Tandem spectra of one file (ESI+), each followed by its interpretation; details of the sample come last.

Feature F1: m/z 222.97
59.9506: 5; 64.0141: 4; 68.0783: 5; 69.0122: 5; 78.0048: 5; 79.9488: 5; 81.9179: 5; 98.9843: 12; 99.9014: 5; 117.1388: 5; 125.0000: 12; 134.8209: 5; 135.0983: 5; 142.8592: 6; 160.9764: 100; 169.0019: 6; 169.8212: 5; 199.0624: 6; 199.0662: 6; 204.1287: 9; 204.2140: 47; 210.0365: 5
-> Reads as inorganic or metal-containing ion. RT = 1880 s

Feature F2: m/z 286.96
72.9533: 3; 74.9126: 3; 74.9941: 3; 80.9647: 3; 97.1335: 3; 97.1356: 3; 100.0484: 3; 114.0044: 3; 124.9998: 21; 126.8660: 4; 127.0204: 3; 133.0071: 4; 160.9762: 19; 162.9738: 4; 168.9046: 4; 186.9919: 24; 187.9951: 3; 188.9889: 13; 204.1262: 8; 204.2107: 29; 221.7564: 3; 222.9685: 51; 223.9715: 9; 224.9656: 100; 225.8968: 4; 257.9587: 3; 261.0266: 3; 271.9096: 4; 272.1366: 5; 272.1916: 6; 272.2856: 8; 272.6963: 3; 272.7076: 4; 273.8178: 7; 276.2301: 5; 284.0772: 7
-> Reads as inorganic or metal-containing ion. RT = 1873 s

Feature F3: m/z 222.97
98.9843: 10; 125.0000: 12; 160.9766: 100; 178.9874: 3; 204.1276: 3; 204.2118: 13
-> Probably not a sample metabolite as such: calcium adduct ion, CaC8H6NO2Cl+. RT = 1638 s

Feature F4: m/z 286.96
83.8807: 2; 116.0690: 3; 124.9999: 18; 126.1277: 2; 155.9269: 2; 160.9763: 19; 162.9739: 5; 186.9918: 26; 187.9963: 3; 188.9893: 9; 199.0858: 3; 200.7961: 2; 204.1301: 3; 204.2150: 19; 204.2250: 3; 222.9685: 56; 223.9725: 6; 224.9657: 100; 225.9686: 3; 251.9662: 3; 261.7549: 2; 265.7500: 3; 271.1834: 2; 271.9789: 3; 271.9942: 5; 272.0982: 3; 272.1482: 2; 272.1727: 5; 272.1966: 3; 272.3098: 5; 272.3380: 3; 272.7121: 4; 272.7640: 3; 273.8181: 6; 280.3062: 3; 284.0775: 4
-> Reads as inorganic or metal-containing ion. RT = 1820 s

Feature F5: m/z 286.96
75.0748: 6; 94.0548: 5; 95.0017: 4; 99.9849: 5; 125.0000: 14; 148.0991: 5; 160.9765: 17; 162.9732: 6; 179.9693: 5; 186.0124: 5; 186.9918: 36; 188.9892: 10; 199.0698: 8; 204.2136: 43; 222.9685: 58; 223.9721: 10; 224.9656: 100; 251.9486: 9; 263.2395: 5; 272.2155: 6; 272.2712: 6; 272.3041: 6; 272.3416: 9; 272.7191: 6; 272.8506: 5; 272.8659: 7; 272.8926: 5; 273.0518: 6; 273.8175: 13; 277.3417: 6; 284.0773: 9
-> Reads as inorganic or metal-containing ion. RT = 1910 s

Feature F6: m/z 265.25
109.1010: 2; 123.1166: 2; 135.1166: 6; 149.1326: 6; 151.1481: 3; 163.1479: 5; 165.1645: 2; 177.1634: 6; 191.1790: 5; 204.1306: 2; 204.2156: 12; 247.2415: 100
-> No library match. Formula: undetermined. RT = 1803 s

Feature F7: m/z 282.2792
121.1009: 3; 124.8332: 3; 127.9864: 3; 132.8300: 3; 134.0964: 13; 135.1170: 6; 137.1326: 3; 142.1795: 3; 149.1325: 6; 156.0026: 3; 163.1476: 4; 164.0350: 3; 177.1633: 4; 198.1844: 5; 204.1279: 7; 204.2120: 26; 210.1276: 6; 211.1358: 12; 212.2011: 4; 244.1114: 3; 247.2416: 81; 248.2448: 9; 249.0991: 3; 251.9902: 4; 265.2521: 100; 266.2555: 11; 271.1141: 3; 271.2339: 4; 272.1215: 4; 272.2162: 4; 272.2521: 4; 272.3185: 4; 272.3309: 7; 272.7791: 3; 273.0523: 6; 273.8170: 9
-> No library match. Formula: undetermined. RT = 1841 s

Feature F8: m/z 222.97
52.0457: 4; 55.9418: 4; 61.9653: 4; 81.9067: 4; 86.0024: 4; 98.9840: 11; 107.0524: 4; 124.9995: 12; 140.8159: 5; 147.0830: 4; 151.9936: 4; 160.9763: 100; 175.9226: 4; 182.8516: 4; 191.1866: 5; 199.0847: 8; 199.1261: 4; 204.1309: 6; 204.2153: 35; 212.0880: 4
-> Reads as inorganic or metal-containing ion. A better scan would help confirm this. RT = 1856 s

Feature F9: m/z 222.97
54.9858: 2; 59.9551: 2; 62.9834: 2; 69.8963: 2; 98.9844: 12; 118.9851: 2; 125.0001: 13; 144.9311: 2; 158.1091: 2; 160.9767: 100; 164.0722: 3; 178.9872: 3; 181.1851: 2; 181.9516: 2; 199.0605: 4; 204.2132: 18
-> Reads as inorganic or metal-containing ion. RT = 1721 s

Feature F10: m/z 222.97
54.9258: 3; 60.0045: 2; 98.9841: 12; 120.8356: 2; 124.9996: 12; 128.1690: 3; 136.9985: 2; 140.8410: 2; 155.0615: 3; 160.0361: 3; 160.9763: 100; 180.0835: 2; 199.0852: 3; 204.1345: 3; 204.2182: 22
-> Probably not a sample metabolite as such: calcium adduct ion, CaC8H6NO2Cl+. RT = 1779 s

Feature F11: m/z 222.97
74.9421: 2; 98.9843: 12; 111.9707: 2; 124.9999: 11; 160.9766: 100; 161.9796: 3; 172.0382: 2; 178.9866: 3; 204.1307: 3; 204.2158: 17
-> Probably not a sample metabolite as such: calcium adduct ion, CaC8H6NO2Cl+. RT = 1664 s

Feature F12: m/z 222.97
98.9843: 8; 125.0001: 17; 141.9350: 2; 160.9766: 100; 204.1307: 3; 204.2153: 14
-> Probably not a sample metabolite as such: calcium adduct ion, CaC8H6NO2Cl+. RT = 1607 s

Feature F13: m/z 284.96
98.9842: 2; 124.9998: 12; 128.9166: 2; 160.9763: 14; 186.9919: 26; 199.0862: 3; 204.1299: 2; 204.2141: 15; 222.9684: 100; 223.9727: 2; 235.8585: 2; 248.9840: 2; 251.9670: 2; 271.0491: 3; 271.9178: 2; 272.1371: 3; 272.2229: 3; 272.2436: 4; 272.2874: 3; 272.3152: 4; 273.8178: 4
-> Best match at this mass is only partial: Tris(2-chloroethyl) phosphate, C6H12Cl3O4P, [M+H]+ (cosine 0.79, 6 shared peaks). Formula: undetermined. RT = 1850 s

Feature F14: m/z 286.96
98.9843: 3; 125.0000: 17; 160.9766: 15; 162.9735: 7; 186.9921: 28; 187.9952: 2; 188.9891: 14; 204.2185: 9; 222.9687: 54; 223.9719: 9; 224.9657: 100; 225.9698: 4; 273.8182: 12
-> Reads as inorganic or metal-containing ion. RT = 1579 s

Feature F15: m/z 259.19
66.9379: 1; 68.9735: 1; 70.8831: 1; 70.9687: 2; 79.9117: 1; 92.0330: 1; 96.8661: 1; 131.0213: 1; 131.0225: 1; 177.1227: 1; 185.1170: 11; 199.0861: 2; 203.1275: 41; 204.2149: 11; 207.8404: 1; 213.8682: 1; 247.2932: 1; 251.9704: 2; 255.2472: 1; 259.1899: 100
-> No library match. Formula: undetermined. RT = 1793 s

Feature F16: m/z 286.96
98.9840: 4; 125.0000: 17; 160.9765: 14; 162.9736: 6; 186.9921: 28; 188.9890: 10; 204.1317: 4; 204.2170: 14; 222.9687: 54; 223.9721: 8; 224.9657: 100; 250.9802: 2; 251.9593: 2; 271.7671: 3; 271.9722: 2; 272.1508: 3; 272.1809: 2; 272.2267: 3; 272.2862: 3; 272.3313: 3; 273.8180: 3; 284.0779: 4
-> Reads as inorganic or metal-containing ion. RT = 1767 s

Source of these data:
Species named by the depositors: Bacteria
MS platform: LTQ Orbitrap
This injection: medium: ISP-2 broth with sea salt; material: fermentation extract (cells and resin, ethyl acetate); method: LTQ Orbitrap positive mode; strain: isolate KP088
Data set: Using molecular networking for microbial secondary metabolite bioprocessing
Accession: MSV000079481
